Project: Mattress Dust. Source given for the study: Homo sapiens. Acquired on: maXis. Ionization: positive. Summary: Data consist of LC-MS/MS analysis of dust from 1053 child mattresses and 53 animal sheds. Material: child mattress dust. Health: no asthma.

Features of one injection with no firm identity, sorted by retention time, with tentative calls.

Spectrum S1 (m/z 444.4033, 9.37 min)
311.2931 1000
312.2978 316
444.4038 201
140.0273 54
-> Tentative composition C26H54NO4+. A better scan would help confirm this. (p = 0.77).
Peak assignments: 444.4038 C26H54NO4+ precursor; 311.2931 C20H39O2+ (loss of C6H15NO2)

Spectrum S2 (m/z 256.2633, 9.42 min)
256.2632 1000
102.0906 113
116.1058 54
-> Ion C16H34NO+, likely [M+H]+ of C16H33NO; structure open. Likely class: Fatty Acyls. (p = 1.00).
Candidates for C16H33NO [M+H]+, with the chance of each: 0.13 N-methylpentadecanamide, CCCCCCCCCCCCCCC(=O)NC; 0.11 N,N-dimethyltetradecanamide, CCCCCCCCCCCCCC(=O)N(C)C; 0.76 something else
Peak assignments: 256.2632 C16H34NO+ precursor; 116.1058 C6H14NO+ (loss of C10H20); 102.0906 C5H12NO+ (loss of C11H22)

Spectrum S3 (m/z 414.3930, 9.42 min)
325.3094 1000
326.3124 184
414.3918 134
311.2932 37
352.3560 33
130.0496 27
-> Ion C25H52NO3+, likely [M]+ of C25H52NO3; structure open. (p = 0.84).
Candidates for C25H52NO3 [M]+, with the chance of each: 0.11 CCCCCCCCCCCCCCCCCC(=O)OCCC[N+](C)(C)CCO (in silico); 0.89 something else
Peak assignments: 414.3918 C25H52NO3+ precursor; 325.3094 C21H41O2+ (loss of C4H11NO)

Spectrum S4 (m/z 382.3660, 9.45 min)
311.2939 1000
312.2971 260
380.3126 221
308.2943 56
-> Tentative composition C24H48NO2+. (p = 0.76).
Peak assignments: 311.2939 C20H39O2+ (loss of C4H9N); 308.2943 C20H38NO+ (loss of C4H10O)

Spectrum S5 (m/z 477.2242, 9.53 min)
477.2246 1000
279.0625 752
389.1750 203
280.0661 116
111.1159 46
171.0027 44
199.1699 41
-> Tentatively CC(C)C(=O)OCC(C)(C)C(OC(=O)c1ccccc1C(=O)OCc1ccccc1)C(C)C or a related isomer (C27H34O6, [M+Na]+). Likely class: Benzene and substituted derivatives. (p = 0.56).
Candidates for C27H34O6 [M+Na]+, with the chance of each: 0.56 CC(C)C(=O)OCC(C)(C)C(OC(=O)c1ccccc1C(=O)OCc1ccccc1)C(C)C; 0.08 CCCC(=O)OCC(C)(C)C(OC(=O)c1ccccc1C(=O)OCc1ccccc1)C(C)C; 0.03 CC(C)C(=O)OC(C(C)C)C(C)(C)COC(=O)c1ccccc1C(=O)OCc1ccccc1 (in silico); 0.33 something else
Peak assignments: 477.2246 C27H34NaO6+ precursor; 199.1699 C12H23O2+; 111.1159 C8H15+

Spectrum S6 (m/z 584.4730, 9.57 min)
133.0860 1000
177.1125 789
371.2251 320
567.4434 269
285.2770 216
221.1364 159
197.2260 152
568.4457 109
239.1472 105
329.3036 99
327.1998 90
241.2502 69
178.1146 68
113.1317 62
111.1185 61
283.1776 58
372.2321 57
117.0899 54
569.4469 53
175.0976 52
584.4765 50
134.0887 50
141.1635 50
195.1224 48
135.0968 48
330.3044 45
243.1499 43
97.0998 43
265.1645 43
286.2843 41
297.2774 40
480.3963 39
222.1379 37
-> Tentatively CCCCCCCCCCCCCCOCCOCCOCCOCCOCCOCCOCCOCCO or a related isomer (C30H62O9, [M+NH4]+). Likely class: Organooxygen compounds. (p = 0.52).
Candidates for C30H62O9 [M+NH4]+, with the chance of each: 0.52 CCCCCCCCCCCCCCOCCOCCOCCOCCOCCOCCOCCOCCO; 0.48 something else
Peak assignments: 584.4765 C30H66NO9+ precursor; 567.4434 C30H63O9+ (loss of NH3); 371.2251 C16H35O9+; 327.1998 C14H31O8+; 285.2770 C18H37O2+; 265.1645 C12H25O6+; 241.2502 C16H33O+; 239.1472 C10H23O6+; 221.1364 C10H21O5+; 197.2260 C14H29+; 195.1224 C8H19O5+; 177.1125 C8H17O4+; 175.0976 C8H15O4+; 141.1635 C10H21+; 133.0860 C6H13O3+; 117.0899 C6H13O2+; 113.1317 C8H17+; 111.1185 C8H15+; 97.0998 C7H13+

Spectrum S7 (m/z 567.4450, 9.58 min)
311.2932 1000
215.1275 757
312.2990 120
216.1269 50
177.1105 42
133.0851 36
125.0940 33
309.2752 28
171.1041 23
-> Ion C30H63O9+, likely [M+H]+ of C30H62O9; structure open. A better scan would help confirm this. (p = 0.73).
Candidates for C30H62O9 [M+H]+, with the chance of each: 0.35 CCCCCCCCCCCCCCOCCOCCOCCOCCOCCOCCOCCOCCO; 0.65 something else
Peak assignments: 311.2932 C20H39O2+; 215.1275 C11H19O4+; 177.1105 C8H17O4+

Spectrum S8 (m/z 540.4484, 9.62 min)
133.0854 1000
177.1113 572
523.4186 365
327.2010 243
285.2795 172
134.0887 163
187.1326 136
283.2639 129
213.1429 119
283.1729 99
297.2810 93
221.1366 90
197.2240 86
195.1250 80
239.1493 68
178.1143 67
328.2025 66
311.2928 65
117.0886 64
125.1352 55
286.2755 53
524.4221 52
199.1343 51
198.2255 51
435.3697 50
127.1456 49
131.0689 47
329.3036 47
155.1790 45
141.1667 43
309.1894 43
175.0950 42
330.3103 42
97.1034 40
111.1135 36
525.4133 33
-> Ion C28H62NO8+, likely [M+NH4]+ of C28H58O8; structure open. Likely class: Organooxygen compounds. A better scan would help confirm this. (p = 0.84).
Candidates for C28H58O8 [M+NH4]+, with the chance of each: 0.36 CCCCCCCCCCCCCCOCCOCCOCCOCCOCCOCCOCCO; 0.64 something else
Peak assignments: 523.4186 C28H59O8+ (loss of NH3); 435.3697 C24H51O6+ (loss of C4H11NO2); 327.2010 C14H31O8+; 286.2755 C17H36NO2+; 285.2795 C18H37O2+; 283.2639 C18H35O2+; 283.1729 C12H27O7+; 239.1493 C10H23O6+; 199.1343 C11H19O3+; 197.2240 C14H29+; 187.1326 C10H19O3+; 175.0950 C8H15O4+; 155.1790 C11H23+; 131.0689 C6H11O3+

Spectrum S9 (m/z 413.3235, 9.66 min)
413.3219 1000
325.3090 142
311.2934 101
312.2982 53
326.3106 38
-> Ion C22H46NaO5+, likely [M+Na]+ of C22H46O5; structure open. Likely class: Organooxygen compounds. Another ion of the same compound would help confirm this. (p = 0.86).
Peak assignments: 413.3219 C22H46NaO5+ precursor; 325.3090 C21H41O2+ (loss of CH5NaO3); 311.2934 C20H39O2+ (loss of C2H7NaO3)

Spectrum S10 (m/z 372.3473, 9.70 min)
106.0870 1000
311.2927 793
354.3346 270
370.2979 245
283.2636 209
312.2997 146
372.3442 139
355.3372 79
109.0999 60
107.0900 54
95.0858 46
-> [M+H]+ of C22H45NO3; probably N,N-bis(2-hydroxyethyl)octadecanamide, CCCCCCCCCCCCCCCCCC(=O)N(CCO)CCO or a near isomer. Likely class: Fatty Acyls. (p = 0.71).
Candidates for C22H45NO3 [M+H]+, with the chance of each: 0.71 N,N-bis(2-hydroxyethyl)octadecanamide, CCCCCCCCCCCCCCCCCC(=O)N(CCO)CCO; 0.29 something else
Peak assignments: 372.3442 C22H46NO3+ precursor; 354.3346 C22H44NO2+ (loss of H2O); 311.2927 C20H39O2+ (loss of C2H7NO); 283.2636 C18H35O2+ (loss of C4H11NO); 109.0999 C8H13+; 106.0870 C4H12NO2+; 95.0858 C7H11+

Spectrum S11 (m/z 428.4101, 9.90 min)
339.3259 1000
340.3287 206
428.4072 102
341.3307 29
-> Ion C26H54NO3+, likely [M]+ of C26H54NO3; structure open. (p = 0.81).
Candidates for C26H54NO3 [M]+, with the chance of each: 0.17 CCCCCCCCCCCCCCCCCCCC(=O)OCC[N+](C)(C)CCO (in silico); 0.83 something else
Peak assignments: 428.4072 C26H54NO3+ precursor; 339.3259 C22H43O2+ (loss of C4H11NO)

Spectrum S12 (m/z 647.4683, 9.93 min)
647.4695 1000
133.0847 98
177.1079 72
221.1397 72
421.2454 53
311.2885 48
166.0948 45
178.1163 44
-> Ion C33H68NaO10+, likely [M+Na]+ of C33H68O10; structure open. A better scan would help confirm this. (p = 0.71).
Candidates for C33H68O10 [M+Na]+, with the chance of each: 0.15 CCCCCCCCCCCCCCCOCCOCCOCCOCCOCCOCCOCCOCCOCCO; 0.06 CCCCCCCCCCCCOCC(C)OCC(C)OCC(C)OCCOCCOCCOCCOCCOCCO; 0.05 CCCCCCCCCCCCCOCCOCCOCCOCCOCCOCCOCCOCCOCCOCC; 0.74 something else
Peak assignments: 647.4695 C33H68NaO10+ precursor; 421.2454 C18H38NaO9+; 221.1397 C10H21O5+; 133.0847 C6H13O3+

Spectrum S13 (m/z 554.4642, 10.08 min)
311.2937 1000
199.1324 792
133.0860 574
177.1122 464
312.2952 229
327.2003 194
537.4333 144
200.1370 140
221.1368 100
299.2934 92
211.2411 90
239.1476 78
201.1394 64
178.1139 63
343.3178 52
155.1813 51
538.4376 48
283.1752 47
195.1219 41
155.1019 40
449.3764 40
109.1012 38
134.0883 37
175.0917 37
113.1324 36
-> Ion C29H64NO8+, likely [M+NH4]+ of C29H60O8; structure open. Likely class: Organooxygen compounds. A better scan would help confirm this. (p = 0.90).
Candidates for C29H60O8 [M+NH4]+, with the chance of each: 0.49 CCCCCCCCCCCCCCCOCCOCCOCCOCCOCCOCCOCCO; 0.51 something else
Peak assignments: 537.4333 C29H61O8+ (loss of NH3); 327.2003 C14H31O8+; 299.2934 C19H39O2+; 283.1752 C12H27O7+; 239.1476 C10H23O6+; 211.2411 C15H31+; 199.1324 C11H19O3+; 195.1219 C8H19O5+

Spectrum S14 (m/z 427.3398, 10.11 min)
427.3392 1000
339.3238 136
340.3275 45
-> Tentative composition C25H47O5+. Another ion of the same compound would help confirm this. (p = 0.56).
Peak assignments: 427.3392 C25H47O5+ precursor; 339.3238 C22H43O2+ (loss of C3H4O3)

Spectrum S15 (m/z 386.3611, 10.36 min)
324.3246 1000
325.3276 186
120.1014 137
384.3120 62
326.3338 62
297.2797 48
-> Ion C23H48NO3+, likely [M+H]+ of C23H47NO3; structure open. Likely class: Fatty Acyls. (p = 0.89).
Candidates for C23H47NO3 [M+H]+, with the chance of each: 0.30 N-[2-(2-hydroxyethoxy)propyl]octadecanamide, CCCCCCCCCCCCCCCCCC(=O)NCC(C)OCCO; 0.70 something else
Peak assignments: 324.3246 C21H42NO+ (loss of C2H6O2); 297.2797 C19H37O2+ (loss of C4H11NO); 120.1014 C5H14NO2+
